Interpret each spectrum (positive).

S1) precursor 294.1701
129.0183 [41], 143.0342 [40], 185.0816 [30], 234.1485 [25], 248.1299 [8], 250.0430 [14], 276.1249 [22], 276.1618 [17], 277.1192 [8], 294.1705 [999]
Best ion formula, uncertain: C16H24NO4+. Estimated probability 0.82. Retention 119 s.
Annotated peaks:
  294.1705: C16H24NO4+ (precursor)
  234.1485: C14H20NO2+ loss of C2H4O2
  185.0816: C9H13O4+
  143.0342: C6H7O4+
  129.0183: C5H5O4+

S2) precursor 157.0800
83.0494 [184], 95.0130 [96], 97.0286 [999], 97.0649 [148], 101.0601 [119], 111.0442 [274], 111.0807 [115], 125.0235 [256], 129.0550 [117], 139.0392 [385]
Unassigned. Retention 110 s.

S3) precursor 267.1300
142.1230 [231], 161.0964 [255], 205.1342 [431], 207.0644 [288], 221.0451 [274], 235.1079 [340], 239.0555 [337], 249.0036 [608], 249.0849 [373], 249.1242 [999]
By mass alone: 142.1230 C8H16NO+. Retention 121 s.

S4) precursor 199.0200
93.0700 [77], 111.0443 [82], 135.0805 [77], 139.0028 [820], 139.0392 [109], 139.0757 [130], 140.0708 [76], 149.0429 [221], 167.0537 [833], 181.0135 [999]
No confident match or formula. Retention 109 s.

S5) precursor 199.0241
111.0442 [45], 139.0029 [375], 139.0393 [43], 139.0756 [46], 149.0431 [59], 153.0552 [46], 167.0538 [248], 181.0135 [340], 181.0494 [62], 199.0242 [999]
Likely formula C8H6O6 ([M+H]+, ion C8H7O6+). Estimated probability 0.82. Retention 114 s.
Annotated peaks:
  199.0242: C8H7O6+ (precursor)
  181.0135: C8H5O5+ loss of H2O
  111.0442: C6H7O2+ loss of C2O4

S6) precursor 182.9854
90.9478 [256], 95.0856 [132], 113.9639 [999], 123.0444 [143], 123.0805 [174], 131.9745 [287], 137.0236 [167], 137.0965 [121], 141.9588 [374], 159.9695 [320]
Reads as inorganic or metal-containing ion. A better scan would help confirm this. Estimated probability 0.78. Retention 103 s.

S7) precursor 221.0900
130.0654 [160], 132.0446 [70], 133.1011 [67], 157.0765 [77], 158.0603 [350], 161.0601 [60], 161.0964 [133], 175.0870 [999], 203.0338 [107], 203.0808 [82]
No annotation. Retention 101 s.

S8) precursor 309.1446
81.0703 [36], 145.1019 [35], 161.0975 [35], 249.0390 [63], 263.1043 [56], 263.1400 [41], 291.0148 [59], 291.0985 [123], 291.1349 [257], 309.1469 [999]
Neutral losses: H2O to 291.1349, CH2O2 to 263.1400. By mass alone: 81.0703 C6H9+. Retention 114 s.

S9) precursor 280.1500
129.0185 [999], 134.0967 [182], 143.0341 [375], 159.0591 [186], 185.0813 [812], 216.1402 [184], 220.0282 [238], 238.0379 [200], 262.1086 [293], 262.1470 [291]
By mass alone: 134.0967 C9H12N+. Retention 112 s.

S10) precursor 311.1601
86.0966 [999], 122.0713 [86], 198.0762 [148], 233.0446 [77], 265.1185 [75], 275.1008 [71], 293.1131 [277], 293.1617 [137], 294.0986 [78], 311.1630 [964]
Ranked ion formulas (unconfirmed): C15H23N2O5+ 0.10. By mass alone: 122.0713 C6H8N3+, 86.0966 C5H12N+. Commonly read as 86.0966 (leucine or isoleucine immonium), though other structures fit. Retention 97 s.

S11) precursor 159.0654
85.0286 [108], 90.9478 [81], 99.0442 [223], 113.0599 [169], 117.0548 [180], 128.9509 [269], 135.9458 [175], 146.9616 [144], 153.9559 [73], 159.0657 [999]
Composition C7H11O4+; not identified further. May be an in-source fragment. Retention 102 s.

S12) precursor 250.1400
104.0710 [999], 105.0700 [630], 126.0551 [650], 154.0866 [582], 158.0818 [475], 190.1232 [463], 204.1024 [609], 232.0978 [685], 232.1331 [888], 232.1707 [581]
By mass alone: 158.0818 C7H12NO3+, 154.0866 C8H12NO2+, 126.0551 C6H8NO2+, 104.0710 C4H10NO2+. Retention 98 s.

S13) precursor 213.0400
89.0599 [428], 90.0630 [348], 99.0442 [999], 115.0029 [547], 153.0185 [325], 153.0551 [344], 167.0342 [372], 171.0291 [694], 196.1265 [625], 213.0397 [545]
Neutral losses: C2H2O to 171.0291, CH2O2 to 167.0342, C2H4O2 to 153.0185. By mass alone: 171.0291 C7H7O5+, 153.0551 C8H9O3+, 115.0029 C4H3O4+, 99.0442 C5H7O2+. Retention 105 s.

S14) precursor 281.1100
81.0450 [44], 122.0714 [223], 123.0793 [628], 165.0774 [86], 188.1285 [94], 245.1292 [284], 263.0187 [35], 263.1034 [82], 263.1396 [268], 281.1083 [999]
By mass alone: 81.0450 C4H5N2+. Retention 118 s.

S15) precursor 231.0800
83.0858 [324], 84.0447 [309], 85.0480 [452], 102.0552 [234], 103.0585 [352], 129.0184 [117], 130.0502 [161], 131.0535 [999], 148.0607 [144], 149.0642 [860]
By mass alone: 130.0502 C5H8NO3+, 102.0552 C4H8NO2+, 84.0447 C4H6NO+, 83.0858 C6H11+. Commonly read as 84.0447 (glutamate or glutamine fragment), though other structures fit. Retention 101 s.

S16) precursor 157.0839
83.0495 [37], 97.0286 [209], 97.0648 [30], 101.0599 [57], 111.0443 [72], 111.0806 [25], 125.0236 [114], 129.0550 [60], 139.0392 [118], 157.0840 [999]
Composition C6H14NaO3+; not identified further. This ion alone may not settle the call. Retention 115 s.

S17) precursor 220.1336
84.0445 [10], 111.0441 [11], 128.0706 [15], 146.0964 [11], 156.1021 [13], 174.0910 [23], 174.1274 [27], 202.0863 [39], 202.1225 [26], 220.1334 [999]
Composition C13H18NO2+; not identified further. Estimated probability 1.00. Retention 119 s.
Annotated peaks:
  220.1334: C13H18NO2+ (precursor)
  202.1225: C13H16NO+ loss of H2O
  174.1274: C12H16N+ loss of CH2O2
  174.0910: C11H12NO+ loss of C2H6O
  156.1021: C8H14NO2+ loss of C5H4
  146.0964: C10H12N+ loss of C3H6O2
  128.0706: C6H10NO2+ loss of C7H8
  111.0441: C6H7O2+
  84.0445: C4H6NO+

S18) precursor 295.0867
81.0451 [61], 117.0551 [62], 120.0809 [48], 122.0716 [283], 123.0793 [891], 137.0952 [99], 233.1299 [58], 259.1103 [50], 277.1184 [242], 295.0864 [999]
Best ion formula, uncertain: C12H15N4O3S+. Estimated probability 0.73. Retention 114 s.
Annotated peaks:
  295.0864: C12H15N4O3S+ (precursor)
  137.0952: C7H11N3+•
  123.0793: C6H9N3+•
  122.0716: C6H8N3+
  120.0809: C8H10N+
  117.0551: C5H9O3+
  81.0451: C4H5N2+
Chance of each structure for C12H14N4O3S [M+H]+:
  Cc1ncc(Cn2c(C)c(CC(=O)O)sc2=O)c(N)n1 (in silico) (0.14)
  Cc1ncc(C[n+]2csc(C(O)C(=O)[O-])c2C)c(N)n1 (in silico) (0.03)
  something else (0.83)

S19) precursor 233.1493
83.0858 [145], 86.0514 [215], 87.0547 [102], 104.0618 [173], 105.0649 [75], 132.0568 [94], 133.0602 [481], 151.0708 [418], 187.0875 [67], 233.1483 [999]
By mass alone: 83.0858 C6H11+. Retention 108 s.

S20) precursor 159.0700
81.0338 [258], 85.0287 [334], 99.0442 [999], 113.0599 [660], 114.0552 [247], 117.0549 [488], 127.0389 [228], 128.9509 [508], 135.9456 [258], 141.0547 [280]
Reads as inorganic or metal-containing ion. A better scan would help confirm this. Estimated probability 0.78. Retention 121 s.

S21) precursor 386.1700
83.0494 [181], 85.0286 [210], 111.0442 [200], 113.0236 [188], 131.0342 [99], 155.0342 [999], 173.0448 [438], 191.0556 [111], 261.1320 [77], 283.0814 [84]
By mass alone: 173.0448 C7H9O5+, 155.0342 C7H7O4+, 131.0342 C5H7O4+, 113.0236 C5H5O3+, 111.0442 C6H7O2+, 85.0286 C4H5O2+, 83.0494 C5H7O+. Retention 105 s.

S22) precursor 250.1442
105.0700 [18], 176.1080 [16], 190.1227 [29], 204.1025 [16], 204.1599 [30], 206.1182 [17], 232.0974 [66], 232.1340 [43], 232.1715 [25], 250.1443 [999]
Composition C14H20NO3+; not identified further. Estimated probability 1.00. Retention 121 s.
Annotated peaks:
  250.1443: C14H20NO3+ (precursor)
  232.1340: C14H18NO2+ loss of H2O
  206.1182: C12H16NO2+ loss of C2H4O
  204.1025: C12H14NO2+ loss of C2H6O
  190.1227: C12H16NO+ loss of C2H4O2
  176.1080: C11H14NO+ loss of C3H6O2
  105.0700: C8H9+

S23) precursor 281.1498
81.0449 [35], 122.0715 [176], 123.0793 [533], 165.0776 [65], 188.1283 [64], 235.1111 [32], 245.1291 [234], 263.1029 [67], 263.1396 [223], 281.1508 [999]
Composition C14H21N2O4+; not identified further. A better scan would help confirm this. Retention 117 s.

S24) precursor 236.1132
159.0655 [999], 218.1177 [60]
Likely triacetin, CC(=O)OCC(COC(C)=O)OC(C)=O (C9H14O6, [M+NH4]+). Estimated probability 0.81. Retention 88 s.
Annotated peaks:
  159.0655: C7H11O4+ loss of C2H7NO2
Chance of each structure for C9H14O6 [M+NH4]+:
  triacetin, CC(=O)OCC(COC(C)=O)OC(C)=O (0.81)
  1,1-diacetyloxypropan-2-yl acetate, CC(=O)OC(C)C(OC(C)=O)OC(C)=O (0.04)
  something else (0.15)

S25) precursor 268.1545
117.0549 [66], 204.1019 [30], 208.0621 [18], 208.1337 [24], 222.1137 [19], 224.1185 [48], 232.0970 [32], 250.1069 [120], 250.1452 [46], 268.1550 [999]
Composition C14H22NO4+; not identified further. Retention 117 s.

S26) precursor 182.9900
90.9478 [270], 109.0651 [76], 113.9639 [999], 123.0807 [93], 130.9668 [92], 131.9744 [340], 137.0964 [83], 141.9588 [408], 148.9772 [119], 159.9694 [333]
Reads as inorganic or metal-containing ion. Estimated probability 0.80. Retention 84 s.

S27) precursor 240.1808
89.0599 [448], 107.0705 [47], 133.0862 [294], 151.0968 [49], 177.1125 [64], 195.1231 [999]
Likely 3,6,9,12-Tetraoxatetradecan-1-ol, CCOCCOCCOCCOCCO (C10H22O5, [M+NH4]+). Class: Organooxygen compounds. Estimated probability 0.73. Retention 100 s.
Annotated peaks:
  195.1231: C8H19O5+ loss of C2H7N
  177.1125: C8H17O4+ loss of C2H9NO
  151.0968: C6H15O4+ (piece *OCCOCCOCCO)
  107.0705: C4H11O3+ (piece *OCCOCCO)
  89.0599: C4H9O2+
Chance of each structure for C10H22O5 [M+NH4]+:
  3,6,9,12-Tetraoxatetradecan-1-ol, CCOCCOCCOCCOCCO (0.73)
  something else (0.27)

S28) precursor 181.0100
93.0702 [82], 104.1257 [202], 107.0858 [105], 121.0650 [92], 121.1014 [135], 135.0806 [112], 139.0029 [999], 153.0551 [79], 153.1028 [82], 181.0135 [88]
No annotation. Retention 113 s.

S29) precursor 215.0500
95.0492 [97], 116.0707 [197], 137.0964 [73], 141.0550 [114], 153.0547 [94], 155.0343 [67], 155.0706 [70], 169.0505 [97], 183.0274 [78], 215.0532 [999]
By mass alone: 155.0706 C8H11O3+, 153.0547 C8H9O3+, 141.0550 C7H9O3+, 116.0707 C5H10NO2+, 95.0492 C6H7O+. Retention 86 s.

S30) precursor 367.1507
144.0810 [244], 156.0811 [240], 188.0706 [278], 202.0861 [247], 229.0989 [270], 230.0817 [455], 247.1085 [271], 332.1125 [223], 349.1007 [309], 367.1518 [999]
Neutral losses: H2O + NH3 to 332.1125. By mass alone: 156.0811 C11H10N+, 144.0810 C10H10N+. Retention 89 s.

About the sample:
Source given for the study: environmental samples
Instrument: Q Exactive
Study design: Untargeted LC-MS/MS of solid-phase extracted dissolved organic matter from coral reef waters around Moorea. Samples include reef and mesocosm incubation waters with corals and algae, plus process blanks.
Extract: solid-phase extraction (PPL)
Material: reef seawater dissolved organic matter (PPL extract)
Setting: coral reef, Moorea
Study: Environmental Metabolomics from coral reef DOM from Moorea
